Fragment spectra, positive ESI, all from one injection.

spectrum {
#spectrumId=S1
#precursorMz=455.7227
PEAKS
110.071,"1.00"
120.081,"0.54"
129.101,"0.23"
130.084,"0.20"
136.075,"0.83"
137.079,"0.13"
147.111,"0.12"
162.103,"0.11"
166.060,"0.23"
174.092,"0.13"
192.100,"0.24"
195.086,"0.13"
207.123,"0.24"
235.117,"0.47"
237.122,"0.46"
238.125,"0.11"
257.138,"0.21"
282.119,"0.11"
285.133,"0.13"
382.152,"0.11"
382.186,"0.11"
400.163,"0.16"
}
Low-mass fragments fit 147.111 C6H15N2O2+, 120.081 C8H10N+. Commonly read as 120.081 (phenylalanine immonium), though other structures fit. It comes off at 3.9 min.

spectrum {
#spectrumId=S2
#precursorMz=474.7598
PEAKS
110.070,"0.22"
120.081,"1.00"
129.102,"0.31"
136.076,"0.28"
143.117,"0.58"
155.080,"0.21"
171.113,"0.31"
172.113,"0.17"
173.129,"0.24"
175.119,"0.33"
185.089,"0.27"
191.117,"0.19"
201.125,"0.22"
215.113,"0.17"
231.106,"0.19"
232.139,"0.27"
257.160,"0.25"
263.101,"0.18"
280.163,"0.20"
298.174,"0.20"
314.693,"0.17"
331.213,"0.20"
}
Low-mass fragments fit 172.113 C12H14N+, 120.081 C8H10N+. Commonly read as 120.081 (phenylalanine immonium), though other structures fit. It comes off at 4.2 min.

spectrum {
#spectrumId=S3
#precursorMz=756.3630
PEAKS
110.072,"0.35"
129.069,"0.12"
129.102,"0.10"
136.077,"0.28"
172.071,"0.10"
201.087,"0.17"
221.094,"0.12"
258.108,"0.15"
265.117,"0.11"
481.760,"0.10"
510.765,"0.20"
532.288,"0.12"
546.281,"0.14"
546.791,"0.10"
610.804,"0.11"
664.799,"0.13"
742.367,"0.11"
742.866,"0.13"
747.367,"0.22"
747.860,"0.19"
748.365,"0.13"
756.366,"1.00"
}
Unassigned. It comes off at 4.1 min.

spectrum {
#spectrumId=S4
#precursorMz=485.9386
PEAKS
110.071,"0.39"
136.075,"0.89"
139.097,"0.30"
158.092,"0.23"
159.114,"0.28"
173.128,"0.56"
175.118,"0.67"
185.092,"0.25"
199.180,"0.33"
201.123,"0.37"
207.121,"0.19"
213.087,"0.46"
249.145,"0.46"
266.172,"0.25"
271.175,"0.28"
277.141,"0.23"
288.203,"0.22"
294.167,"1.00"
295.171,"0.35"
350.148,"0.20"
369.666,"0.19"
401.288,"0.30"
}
No confident match or formula. It comes off at 4.3 min.

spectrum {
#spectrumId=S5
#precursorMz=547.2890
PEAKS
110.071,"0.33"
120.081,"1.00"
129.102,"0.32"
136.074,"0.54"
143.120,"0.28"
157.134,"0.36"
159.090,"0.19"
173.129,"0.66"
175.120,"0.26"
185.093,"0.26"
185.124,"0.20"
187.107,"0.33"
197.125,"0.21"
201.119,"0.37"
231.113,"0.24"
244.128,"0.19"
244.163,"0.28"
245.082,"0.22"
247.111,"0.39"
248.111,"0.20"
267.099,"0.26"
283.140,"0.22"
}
Low-mass fragments fit 157.134 C8H17N2O+, 120.081 C8H10N+. Commonly read as 120.081 (phenylalanine immonium), though other structures fit. It comes off at 4.1 min.

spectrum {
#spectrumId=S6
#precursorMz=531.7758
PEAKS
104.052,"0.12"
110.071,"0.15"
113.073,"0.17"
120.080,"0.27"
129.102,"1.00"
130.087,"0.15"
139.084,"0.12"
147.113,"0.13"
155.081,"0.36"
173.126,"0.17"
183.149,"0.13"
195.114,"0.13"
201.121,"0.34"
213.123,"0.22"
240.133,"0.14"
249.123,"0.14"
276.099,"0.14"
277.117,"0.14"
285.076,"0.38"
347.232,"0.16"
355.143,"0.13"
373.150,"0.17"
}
Low-mass fragments fit 130.087 C6H12NO2+, 120.080 C8H10N+. Commonly read as 120.080 (phenylalanine immonium), though other structures fit. It comes off at 4.2 min.

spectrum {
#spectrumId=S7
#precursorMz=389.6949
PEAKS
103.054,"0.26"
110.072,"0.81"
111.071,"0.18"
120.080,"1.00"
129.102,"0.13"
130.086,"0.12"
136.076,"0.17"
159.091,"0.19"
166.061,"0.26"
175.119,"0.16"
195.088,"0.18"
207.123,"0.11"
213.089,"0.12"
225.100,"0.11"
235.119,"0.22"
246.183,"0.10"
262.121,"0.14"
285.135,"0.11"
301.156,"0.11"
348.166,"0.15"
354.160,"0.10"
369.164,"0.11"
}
Low-mass fragments fit 136.076 C8H10NO+, 120.080 C8H10N+, 103.054 C8H7+. Commonly read as 136.076 (tyrosine immonium), 120.080 (phenylalanine immonium), though other structures fit. It comes off at 3.7 min.

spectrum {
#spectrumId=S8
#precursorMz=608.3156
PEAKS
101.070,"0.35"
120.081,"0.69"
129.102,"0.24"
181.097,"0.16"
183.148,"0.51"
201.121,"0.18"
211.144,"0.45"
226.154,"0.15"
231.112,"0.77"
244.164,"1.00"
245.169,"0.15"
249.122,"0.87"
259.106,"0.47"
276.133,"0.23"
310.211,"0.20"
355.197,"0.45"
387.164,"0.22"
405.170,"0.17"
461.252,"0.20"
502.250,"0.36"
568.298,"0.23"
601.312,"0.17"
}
Low-mass fragments fit 120.081 C8H10N+, 101.070 C4H9N2O+. Commonly read as 120.081 (phenylalanine immonium), though other structures fit. It comes off at 3.9 min.

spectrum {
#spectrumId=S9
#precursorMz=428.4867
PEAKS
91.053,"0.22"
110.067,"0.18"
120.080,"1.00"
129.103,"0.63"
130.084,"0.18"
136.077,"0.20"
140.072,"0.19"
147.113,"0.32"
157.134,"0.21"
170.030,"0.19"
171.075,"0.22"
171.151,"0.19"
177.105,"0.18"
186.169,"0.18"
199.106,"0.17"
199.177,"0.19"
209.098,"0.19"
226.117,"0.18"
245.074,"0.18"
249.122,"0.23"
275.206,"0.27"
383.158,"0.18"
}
Low-mass fragments fit 157.134 C8H17N2O+, 136.077 C8H10NO+, 120.080 C8H10N+. Commonly read as 136.077 (tyrosine immonium), 120.080 (phenylalanine immonium), though other structures fit. It comes off at 4.2 min.

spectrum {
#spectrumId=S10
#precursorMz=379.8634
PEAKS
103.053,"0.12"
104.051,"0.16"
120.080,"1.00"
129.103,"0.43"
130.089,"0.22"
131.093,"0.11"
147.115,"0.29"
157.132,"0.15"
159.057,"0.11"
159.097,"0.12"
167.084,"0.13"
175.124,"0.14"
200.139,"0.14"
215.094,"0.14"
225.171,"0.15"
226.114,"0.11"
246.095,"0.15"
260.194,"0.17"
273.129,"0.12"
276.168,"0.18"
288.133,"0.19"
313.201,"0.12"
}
Low-mass fragments fit 120.080 C8H10N+. Commonly read as 120.080 (phenylalanine immonium), though other structures fit. It comes off at 4.1 min.

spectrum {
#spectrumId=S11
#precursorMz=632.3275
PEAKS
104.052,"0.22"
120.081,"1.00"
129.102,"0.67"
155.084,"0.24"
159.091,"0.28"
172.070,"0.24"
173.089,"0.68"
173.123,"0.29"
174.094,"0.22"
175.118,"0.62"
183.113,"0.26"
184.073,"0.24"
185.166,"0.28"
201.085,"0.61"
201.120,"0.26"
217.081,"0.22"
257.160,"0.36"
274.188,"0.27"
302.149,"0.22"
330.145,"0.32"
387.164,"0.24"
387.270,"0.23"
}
Low-mass fragments fit 172.070 C6H10N3O3+, 120.081 C8H10N+. Commonly read as 120.081 (phenylalanine immonium), though other structures fit. It comes off at 4.4 min.

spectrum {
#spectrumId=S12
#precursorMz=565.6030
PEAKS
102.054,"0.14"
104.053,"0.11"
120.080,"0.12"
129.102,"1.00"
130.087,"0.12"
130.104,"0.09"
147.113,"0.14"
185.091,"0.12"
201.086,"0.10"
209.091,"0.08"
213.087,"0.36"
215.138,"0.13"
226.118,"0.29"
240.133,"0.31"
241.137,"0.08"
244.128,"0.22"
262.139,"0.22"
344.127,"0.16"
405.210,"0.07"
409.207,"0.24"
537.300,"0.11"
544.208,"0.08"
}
Low-mass fragments fit 130.087 C6H12NO2+, 120.080 C8H10N+, 102.054 C4H8NO2+. It comes off at 3.9 min.

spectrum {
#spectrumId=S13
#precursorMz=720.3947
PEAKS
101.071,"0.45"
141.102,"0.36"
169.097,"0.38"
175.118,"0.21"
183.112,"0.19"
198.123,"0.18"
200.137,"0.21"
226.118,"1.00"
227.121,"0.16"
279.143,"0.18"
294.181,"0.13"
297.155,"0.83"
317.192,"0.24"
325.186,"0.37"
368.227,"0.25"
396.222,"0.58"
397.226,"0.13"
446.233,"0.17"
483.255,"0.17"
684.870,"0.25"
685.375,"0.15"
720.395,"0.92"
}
Low-mass fragments fit 101.071 C4H9N2O+. It comes off at 3.8 min.

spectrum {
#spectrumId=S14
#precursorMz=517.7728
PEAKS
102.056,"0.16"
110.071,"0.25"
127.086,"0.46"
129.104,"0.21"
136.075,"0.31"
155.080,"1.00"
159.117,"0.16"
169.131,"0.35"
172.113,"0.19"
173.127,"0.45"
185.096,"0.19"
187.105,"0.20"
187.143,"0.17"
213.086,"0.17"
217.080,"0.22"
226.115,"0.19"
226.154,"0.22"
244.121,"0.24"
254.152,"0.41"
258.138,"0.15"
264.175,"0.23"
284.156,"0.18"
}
Low-mass fragments fit 159.117 C12H15+, 102.056 C4H8NO2+. It comes off at 3.7 min.

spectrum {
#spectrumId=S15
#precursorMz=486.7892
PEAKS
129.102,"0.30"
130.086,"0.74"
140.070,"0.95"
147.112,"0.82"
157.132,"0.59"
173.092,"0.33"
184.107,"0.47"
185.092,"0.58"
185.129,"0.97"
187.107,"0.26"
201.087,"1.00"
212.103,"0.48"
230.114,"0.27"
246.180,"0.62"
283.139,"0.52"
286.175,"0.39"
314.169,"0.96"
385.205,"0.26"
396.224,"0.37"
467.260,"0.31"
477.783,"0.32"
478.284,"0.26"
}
No confident match or formula. It comes off at 4.0 min.

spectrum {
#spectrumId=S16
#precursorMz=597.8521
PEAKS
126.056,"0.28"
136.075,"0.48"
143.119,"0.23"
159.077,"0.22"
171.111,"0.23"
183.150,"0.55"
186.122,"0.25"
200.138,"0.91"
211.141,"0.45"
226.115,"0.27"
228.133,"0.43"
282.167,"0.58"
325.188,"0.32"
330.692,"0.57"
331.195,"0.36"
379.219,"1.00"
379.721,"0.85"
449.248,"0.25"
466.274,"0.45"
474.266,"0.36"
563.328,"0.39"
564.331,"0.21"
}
Low-mass fragments fit 126.056 C6H8NO2+. It comes off at 3.8 min.

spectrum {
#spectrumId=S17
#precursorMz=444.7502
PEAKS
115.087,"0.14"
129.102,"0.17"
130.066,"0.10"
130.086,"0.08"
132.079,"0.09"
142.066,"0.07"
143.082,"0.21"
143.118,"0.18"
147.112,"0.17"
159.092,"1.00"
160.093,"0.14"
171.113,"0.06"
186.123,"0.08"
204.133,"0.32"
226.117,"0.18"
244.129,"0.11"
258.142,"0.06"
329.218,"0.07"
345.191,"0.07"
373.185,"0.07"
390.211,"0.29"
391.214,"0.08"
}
Low-mass fragments fit 142.066 C10H8N+, 115.087 C5H11N2O+. It comes off at 3.8 min.

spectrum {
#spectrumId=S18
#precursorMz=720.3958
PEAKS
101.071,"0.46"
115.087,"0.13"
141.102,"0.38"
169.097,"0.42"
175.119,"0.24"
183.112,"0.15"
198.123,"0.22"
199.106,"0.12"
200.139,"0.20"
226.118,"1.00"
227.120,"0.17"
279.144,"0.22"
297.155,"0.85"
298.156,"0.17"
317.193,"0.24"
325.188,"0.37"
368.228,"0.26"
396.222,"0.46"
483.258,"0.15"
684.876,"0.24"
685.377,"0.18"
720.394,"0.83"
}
Low-mass fragments fit 115.087 C5H11N2O+, 101.071 C4H9N2O+. It comes off at 3.8 min.

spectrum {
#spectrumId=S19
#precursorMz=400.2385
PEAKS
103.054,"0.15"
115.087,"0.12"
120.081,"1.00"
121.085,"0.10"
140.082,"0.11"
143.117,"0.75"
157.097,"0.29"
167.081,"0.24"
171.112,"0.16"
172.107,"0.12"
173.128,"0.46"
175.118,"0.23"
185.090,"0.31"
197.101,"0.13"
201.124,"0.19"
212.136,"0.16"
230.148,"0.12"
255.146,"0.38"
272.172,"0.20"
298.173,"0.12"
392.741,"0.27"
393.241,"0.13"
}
Low-mass fragments fit 120.081 C8H10N+, 115.087 C5H11N2O+, 103.054 C8H7+. Commonly read as 120.081 (phenylalanine immonium), though other structures fit. It comes off at 4.0 min.

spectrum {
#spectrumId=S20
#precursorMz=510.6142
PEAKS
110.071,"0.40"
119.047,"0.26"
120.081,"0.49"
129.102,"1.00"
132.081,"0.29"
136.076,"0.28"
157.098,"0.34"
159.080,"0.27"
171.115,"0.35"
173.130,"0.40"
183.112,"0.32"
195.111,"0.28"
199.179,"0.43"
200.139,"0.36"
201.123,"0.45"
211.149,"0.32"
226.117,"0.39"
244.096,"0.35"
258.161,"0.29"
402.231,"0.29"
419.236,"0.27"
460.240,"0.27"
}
Low-mass fragments fit 132.081 C9H10N+, 120.081 C8H10N+. Commonly read as 120.081 (phenylalanine immonium), though other structures fit. It comes off at 4.2 min.

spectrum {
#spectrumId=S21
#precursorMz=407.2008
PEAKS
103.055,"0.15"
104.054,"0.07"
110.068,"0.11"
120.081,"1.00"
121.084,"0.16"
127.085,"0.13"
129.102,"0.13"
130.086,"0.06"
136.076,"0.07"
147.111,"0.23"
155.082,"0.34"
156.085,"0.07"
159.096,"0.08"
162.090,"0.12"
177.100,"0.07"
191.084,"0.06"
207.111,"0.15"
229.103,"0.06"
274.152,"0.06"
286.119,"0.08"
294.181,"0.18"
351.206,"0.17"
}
Low-mass fragments fit 147.111 C6H15N2O2+, 136.076 C8H10NO+, 120.081 C8H10N+, 103.055 C8H7+. Commonly read as 120.081 (phenylalanine immonium), though other structures fit. It comes off at 4.2 min.

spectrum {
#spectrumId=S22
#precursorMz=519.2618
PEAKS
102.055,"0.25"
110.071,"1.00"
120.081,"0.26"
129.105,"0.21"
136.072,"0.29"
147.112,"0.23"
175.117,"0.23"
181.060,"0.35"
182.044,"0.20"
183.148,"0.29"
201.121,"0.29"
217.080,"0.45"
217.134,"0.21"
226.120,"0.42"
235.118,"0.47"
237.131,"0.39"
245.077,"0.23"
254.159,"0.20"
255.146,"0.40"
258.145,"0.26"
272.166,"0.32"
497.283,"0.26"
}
Low-mass fragments fit 120.081 C8H10N+, 102.055 C4H8NO2+. Commonly read as 120.081 (phenylalanine immonium), though other structures fit. It comes off at 3.6 min.

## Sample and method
Source: Mus musculus
MS platform: maXis
Preparation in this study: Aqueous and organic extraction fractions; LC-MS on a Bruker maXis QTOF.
Extract: aqueous
Project: Mouse dataset
Accession: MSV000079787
